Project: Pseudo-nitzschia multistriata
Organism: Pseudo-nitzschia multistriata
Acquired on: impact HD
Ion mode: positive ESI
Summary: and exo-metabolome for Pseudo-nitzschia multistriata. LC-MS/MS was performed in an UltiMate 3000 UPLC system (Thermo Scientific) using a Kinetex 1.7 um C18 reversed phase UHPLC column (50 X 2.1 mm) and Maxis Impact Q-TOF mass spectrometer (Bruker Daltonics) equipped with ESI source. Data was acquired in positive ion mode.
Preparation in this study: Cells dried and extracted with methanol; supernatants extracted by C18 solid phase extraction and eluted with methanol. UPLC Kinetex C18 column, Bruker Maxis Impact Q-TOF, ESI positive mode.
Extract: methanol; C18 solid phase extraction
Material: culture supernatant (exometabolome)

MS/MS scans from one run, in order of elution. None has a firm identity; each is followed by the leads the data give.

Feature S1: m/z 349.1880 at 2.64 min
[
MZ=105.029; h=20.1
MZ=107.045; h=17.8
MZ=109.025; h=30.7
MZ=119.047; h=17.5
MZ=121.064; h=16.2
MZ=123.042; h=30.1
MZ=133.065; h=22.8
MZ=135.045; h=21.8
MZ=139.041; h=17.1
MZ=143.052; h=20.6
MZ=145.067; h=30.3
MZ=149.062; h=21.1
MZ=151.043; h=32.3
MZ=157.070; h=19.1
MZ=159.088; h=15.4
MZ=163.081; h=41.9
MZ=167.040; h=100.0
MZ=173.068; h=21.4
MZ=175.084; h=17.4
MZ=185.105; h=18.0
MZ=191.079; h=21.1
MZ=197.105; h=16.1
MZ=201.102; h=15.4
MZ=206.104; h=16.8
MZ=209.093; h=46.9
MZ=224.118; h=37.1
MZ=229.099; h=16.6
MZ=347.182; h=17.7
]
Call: No confident formula. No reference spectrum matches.

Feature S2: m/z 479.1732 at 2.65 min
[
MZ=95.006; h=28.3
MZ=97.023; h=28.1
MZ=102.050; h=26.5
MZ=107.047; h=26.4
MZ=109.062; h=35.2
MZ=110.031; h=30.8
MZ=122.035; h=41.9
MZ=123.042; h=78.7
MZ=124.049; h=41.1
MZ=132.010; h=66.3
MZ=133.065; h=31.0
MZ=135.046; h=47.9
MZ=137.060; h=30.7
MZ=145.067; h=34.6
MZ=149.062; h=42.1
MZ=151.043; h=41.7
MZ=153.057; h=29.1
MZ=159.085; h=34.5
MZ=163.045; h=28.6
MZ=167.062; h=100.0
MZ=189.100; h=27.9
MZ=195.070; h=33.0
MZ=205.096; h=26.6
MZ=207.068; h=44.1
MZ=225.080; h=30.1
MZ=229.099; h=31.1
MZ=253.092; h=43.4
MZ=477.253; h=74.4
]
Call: Small ions: 137.060 C8H9O2+, 122.035 C5H4N3O+. No confident formula. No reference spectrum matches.

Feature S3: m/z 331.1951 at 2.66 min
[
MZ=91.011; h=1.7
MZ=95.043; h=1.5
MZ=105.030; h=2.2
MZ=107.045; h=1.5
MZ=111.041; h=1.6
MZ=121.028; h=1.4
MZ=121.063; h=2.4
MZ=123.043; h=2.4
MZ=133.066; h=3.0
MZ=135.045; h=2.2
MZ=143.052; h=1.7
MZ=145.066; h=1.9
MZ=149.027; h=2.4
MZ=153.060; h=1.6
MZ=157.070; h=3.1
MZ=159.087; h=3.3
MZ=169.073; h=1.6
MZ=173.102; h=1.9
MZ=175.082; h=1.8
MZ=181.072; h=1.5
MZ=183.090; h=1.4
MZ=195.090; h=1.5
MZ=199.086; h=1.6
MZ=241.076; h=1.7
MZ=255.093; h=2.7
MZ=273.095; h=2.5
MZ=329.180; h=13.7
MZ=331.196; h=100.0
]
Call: Small ions: 121.028 C7H5O2+. No confident formula. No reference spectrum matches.

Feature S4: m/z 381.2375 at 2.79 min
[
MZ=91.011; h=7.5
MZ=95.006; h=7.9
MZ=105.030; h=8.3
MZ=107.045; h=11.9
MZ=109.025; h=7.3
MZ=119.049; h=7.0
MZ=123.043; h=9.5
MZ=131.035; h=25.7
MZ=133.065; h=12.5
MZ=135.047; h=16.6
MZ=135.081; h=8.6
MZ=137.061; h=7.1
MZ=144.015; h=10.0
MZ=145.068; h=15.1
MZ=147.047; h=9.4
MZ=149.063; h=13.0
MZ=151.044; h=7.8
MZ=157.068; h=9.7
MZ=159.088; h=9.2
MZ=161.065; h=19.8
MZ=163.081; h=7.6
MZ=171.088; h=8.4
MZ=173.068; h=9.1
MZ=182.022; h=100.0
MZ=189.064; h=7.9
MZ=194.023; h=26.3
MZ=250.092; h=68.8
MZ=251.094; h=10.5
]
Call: Small ions: 171.088 C6H11N4O2+. No confident formula. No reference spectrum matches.

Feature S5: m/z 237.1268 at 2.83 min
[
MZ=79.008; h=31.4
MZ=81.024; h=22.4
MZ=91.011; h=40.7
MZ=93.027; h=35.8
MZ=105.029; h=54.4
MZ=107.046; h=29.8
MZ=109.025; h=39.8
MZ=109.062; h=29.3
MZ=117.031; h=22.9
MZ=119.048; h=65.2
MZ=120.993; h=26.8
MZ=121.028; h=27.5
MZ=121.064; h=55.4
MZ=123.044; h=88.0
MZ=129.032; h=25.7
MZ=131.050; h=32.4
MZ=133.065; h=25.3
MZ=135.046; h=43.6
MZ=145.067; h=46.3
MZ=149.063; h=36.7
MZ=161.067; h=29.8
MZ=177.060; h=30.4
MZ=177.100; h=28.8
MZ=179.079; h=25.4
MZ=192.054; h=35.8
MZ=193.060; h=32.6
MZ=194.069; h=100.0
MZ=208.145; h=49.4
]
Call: No confident formula. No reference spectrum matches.

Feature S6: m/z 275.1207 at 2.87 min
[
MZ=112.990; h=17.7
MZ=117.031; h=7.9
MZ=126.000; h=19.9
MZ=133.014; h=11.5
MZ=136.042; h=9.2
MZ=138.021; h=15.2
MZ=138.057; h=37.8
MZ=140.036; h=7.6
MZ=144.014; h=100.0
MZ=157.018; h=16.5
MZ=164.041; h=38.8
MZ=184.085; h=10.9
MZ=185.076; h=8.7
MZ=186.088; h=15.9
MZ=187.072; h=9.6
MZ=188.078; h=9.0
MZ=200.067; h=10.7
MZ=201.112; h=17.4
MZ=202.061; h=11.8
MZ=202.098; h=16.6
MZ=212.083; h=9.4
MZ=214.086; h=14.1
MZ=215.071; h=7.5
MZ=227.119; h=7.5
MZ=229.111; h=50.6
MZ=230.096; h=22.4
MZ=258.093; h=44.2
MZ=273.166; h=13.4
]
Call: Neutral losses: NH3 to 258.093. No confident formula. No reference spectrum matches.

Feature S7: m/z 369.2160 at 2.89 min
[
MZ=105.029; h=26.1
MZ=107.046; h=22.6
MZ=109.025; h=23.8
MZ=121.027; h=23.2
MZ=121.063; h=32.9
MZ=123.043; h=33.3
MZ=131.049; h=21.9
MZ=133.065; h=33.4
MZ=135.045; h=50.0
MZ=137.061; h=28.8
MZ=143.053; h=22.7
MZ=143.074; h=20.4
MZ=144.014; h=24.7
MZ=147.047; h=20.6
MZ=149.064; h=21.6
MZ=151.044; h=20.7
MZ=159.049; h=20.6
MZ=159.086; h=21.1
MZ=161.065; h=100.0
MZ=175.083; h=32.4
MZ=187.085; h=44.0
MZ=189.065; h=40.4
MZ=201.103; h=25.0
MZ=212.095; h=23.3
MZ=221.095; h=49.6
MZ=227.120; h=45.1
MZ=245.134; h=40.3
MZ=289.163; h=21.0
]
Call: No confident formula. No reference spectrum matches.

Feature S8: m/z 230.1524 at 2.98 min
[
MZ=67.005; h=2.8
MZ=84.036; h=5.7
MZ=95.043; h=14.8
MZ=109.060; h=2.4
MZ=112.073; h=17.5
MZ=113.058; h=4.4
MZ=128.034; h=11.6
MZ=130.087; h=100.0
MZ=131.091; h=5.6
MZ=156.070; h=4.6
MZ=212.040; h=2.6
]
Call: Small ions: 130.087 C6H12NO2+. No confident formula. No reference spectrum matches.

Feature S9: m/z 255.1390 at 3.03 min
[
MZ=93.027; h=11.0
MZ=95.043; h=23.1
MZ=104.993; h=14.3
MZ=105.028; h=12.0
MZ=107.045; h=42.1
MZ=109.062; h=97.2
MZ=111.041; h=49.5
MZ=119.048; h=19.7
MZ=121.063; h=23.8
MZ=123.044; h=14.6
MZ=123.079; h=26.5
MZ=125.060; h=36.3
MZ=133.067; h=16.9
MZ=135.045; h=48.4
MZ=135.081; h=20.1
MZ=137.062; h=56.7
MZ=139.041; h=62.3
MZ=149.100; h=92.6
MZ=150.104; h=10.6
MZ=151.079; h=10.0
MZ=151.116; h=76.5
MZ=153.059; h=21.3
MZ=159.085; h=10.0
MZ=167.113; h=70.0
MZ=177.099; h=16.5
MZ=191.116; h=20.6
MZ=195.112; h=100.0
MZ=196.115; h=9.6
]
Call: Small ions: 135.081 C9H11O+, 125.060 C7H9O2+. No confident formula. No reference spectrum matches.

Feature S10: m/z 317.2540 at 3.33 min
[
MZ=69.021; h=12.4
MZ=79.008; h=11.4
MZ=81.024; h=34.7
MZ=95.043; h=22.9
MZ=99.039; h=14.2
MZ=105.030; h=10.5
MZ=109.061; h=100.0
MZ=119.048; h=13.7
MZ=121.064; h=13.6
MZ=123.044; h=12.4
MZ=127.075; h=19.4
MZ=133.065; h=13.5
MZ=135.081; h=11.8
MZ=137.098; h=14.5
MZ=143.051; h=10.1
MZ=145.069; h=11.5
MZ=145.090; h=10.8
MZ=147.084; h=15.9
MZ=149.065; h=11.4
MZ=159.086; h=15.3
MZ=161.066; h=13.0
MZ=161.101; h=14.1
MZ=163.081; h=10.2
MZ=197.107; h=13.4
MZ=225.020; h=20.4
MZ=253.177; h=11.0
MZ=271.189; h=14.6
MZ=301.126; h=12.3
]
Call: No confident formula. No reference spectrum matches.

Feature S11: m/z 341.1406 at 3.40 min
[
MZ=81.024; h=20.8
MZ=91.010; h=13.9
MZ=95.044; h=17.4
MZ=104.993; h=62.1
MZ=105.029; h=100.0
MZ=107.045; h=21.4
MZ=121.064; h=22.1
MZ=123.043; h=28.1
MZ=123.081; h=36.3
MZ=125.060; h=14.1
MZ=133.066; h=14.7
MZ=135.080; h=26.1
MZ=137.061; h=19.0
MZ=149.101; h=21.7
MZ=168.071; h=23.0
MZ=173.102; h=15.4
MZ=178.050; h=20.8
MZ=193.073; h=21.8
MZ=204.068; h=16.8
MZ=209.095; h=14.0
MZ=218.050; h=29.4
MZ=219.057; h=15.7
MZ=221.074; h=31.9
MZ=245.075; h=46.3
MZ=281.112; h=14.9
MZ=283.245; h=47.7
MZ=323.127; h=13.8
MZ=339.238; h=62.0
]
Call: Small ions: 135.080 C9H11O+, 123.081 C8H11O+. No confident formula. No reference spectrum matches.

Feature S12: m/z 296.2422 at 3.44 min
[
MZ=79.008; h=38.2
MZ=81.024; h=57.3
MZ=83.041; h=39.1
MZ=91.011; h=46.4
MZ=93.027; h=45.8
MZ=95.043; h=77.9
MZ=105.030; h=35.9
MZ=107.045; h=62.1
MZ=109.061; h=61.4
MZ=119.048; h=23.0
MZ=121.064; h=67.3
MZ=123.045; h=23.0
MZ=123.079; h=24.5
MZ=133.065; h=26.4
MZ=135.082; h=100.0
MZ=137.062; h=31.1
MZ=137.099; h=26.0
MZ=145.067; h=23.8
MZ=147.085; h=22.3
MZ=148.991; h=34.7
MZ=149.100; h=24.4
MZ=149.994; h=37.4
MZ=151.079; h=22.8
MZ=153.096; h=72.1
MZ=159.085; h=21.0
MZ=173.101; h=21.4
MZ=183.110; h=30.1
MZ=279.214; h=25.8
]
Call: Neutral losses: NH3 to 279.214. No confident formula. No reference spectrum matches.

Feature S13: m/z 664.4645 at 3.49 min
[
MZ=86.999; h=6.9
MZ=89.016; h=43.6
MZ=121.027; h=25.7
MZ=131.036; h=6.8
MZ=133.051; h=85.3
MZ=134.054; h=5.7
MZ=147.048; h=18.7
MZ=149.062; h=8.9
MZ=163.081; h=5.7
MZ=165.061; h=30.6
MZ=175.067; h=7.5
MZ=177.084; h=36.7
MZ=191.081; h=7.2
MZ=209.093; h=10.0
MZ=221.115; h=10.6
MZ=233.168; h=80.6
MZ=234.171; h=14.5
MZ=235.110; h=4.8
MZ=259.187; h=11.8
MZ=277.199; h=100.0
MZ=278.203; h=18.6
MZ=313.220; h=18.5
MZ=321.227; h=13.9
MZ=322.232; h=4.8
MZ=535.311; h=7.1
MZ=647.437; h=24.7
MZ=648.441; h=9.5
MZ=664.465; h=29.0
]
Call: Neutral losses: NH3 to 647.437. Small ions: 133.051 C6H5N4+. No confident formula. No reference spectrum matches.

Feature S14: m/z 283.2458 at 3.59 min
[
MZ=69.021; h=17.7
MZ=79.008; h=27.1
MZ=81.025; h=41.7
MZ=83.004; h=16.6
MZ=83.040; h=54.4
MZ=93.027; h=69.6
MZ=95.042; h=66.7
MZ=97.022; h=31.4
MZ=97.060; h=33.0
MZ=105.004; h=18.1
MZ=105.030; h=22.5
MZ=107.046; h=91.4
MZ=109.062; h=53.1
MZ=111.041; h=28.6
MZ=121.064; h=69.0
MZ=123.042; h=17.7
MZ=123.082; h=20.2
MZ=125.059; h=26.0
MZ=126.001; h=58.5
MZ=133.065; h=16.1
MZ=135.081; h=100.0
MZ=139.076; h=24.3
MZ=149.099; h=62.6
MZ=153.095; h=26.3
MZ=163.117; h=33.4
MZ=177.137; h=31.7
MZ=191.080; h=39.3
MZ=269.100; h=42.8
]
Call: No confident formula. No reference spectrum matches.

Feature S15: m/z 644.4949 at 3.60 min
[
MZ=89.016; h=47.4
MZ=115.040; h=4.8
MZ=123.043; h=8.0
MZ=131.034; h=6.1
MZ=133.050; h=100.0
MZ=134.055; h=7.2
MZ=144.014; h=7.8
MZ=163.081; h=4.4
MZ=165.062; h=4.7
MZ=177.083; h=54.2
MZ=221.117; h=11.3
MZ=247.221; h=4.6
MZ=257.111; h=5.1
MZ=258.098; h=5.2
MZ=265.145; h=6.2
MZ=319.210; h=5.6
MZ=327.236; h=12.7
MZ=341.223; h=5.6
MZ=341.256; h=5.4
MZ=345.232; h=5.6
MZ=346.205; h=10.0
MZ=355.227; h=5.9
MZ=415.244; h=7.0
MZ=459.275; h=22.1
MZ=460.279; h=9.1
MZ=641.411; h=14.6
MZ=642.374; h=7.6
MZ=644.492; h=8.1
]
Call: Small ions: 133.050 C6H5N4+, 131.034 C5H7O4+. No confident formula. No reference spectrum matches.

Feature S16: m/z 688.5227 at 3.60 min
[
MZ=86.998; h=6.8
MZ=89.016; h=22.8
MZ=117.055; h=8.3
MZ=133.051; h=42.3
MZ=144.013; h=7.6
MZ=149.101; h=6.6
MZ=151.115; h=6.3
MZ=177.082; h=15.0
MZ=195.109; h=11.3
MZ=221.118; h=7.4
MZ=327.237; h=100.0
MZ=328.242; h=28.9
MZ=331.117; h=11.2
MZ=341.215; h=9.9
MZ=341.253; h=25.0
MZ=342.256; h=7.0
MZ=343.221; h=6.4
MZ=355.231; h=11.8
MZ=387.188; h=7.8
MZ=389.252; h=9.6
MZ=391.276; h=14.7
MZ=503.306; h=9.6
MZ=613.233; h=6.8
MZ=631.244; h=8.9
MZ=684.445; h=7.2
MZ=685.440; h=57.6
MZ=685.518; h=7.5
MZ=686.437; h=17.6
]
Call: Small ions: 133.051 C6H5N4+, 117.055 C5H9O3+. No confident formula. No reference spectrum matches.

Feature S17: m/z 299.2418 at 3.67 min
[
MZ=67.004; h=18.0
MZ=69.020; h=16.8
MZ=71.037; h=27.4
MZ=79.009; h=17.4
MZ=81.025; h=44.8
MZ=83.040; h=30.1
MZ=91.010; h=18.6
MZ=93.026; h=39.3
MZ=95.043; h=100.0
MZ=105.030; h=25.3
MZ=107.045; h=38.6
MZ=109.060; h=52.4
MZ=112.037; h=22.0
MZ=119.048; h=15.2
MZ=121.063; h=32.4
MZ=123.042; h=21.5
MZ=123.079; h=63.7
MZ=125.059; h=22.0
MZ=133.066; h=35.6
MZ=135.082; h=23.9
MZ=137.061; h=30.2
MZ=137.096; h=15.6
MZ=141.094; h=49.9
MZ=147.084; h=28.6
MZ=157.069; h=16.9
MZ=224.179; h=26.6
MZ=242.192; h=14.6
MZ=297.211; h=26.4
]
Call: No confident formula. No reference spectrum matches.

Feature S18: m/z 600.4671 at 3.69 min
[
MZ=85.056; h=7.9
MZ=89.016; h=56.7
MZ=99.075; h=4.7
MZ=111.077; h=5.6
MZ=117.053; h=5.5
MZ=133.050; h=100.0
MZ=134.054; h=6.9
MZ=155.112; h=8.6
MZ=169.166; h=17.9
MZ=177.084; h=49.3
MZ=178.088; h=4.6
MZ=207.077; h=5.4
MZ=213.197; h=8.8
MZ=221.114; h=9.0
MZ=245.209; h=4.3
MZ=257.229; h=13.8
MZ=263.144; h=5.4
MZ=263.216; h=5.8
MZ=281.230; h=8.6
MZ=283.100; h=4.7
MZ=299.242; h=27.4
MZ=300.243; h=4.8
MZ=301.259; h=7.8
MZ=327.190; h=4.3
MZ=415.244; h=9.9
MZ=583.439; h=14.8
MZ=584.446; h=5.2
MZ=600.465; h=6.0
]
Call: Neutral losses: NH3 to 583.439. Small ions: 133.050 C6H5N4+. No confident formula. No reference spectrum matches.

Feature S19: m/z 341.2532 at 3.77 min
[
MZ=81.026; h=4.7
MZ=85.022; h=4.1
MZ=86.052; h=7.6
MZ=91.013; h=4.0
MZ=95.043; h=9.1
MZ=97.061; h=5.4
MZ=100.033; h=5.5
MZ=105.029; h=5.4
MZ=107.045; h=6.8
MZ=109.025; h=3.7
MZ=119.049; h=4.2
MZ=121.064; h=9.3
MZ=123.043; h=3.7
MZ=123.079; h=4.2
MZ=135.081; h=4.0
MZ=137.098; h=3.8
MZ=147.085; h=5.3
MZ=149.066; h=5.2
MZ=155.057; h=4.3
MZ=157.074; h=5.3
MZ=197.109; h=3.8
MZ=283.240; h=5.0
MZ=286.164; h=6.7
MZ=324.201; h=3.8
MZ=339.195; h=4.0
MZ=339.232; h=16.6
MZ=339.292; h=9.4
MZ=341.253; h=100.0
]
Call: Small ions: 135.081 C9H11O+, 121.064 C8H9O+, 119.049 C8H7O+. No confident formula. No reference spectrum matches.
